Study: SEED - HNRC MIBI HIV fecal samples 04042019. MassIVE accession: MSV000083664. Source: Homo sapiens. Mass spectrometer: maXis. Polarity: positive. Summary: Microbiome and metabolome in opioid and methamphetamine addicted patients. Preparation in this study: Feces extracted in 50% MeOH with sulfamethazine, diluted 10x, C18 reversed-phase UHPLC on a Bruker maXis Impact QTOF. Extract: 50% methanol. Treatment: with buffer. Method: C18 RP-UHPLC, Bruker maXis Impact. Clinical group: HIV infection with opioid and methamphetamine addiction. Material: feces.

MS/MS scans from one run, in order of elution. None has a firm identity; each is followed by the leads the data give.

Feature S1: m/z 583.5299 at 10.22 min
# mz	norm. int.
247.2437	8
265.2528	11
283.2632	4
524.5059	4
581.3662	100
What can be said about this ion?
C36H71O5+; most likely C36H70O5 as [M+H]+. No structure assigned. Some main peaks are unassigned, so the spectrum may be mixed.

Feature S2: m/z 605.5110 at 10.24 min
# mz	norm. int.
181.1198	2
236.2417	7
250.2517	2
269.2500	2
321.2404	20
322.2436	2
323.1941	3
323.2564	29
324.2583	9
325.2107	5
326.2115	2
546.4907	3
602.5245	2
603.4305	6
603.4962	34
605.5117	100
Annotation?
Ion formula probably C36H70NaO5+. Another ion of the same compound would help confirm this.

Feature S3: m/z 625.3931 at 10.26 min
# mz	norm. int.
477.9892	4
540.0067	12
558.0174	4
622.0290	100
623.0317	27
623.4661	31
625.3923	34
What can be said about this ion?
Ion formula probably C32H58NaO10+. Another ion of the same compound would help confirm this. Some main peaks are unassigned, so the spectrum may be mixed.

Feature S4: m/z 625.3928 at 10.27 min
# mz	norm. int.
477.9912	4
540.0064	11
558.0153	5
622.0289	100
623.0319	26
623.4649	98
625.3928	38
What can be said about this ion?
Ion formula probably C32H58NaO10+. Another ion of the same compound would help confirm this. Some main peaks are unassigned, so the spectrum may be mixed.

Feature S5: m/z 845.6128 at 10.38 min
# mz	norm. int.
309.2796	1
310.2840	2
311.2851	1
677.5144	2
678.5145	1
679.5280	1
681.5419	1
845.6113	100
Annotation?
Ion formula probably C48H86NaO10+. Another ion of the same compound would help confirm this.

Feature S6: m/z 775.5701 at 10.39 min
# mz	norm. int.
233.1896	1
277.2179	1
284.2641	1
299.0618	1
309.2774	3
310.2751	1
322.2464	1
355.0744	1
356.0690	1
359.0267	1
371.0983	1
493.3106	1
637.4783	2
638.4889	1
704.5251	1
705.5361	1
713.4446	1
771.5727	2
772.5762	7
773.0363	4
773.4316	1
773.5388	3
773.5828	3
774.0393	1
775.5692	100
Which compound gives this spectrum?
Ion formula probably C44H80NaO9+. Another ion of the same compound would help confirm this.

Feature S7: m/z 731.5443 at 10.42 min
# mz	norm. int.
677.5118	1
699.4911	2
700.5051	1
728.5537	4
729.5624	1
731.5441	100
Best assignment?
Losses from the precursor: CH5N to 700.5051, 3 H2O to 677.5118. Formula: undetermined. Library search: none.

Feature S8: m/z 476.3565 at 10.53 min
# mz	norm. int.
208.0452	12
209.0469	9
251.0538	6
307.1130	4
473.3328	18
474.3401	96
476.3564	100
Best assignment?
Formula candidates: C29H50NO2S+ 0.61. The first would be C29H49NO2S as [M+H]+. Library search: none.

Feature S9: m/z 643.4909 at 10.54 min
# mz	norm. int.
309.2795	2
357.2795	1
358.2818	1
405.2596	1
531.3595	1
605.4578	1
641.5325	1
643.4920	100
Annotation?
Ion formula probably C38H68NaO6+. A better scan would help confirm this.

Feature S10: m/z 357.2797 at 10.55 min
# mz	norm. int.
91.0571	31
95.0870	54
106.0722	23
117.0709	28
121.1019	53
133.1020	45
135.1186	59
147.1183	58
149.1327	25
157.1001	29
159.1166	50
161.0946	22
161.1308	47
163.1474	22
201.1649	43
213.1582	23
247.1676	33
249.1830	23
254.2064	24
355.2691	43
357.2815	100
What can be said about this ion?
Ion formula probably C24H37O2+.

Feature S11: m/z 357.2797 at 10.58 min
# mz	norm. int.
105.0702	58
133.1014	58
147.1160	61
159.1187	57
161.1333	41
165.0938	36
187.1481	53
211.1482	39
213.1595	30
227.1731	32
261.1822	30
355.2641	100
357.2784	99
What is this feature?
Ion formula probably C24H37O2+.

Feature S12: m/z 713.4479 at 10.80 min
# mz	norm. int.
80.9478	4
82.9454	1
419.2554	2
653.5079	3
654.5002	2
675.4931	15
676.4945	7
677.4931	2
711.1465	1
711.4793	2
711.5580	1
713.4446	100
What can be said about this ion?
Ion formula probably C37H62N4NaO8+. A better scan would help confirm this.

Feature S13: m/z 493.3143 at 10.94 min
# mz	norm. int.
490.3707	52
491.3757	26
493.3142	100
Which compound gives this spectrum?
The ion is C26H46NaO7+. Another ion of the same compound would help confirm this.

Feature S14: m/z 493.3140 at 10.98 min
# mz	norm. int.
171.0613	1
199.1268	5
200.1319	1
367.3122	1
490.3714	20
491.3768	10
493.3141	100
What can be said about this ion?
Ion formula probably C26H46NaO7+. Another ion of the same compound would help confirm this.

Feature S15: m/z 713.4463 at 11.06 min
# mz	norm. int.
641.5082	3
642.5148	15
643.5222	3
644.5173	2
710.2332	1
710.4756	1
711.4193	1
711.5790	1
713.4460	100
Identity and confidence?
Ion formula probably C37H62N4NaO8+. A better scan would help confirm this.

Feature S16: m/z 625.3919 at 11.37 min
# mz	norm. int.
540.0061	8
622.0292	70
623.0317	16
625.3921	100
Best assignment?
The ion is C32H58NaO10+. Another ion of the same compound would help confirm this.

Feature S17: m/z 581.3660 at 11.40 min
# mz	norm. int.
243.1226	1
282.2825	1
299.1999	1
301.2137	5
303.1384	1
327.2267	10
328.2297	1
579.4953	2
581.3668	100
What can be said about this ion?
Ion formula probably C30H54NaO9+. Another ion of the same compound would help confirm this.

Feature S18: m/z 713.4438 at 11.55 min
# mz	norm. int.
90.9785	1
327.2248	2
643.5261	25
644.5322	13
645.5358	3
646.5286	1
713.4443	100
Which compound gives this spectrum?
Ion formula probably C36H66NaO12+. Another ion of the same compound would help confirm this.

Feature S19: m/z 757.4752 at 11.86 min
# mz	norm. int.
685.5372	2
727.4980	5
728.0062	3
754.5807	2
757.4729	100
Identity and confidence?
Ion formula probably C38H70NaO13+. Another ion of the same compound would help confirm this.
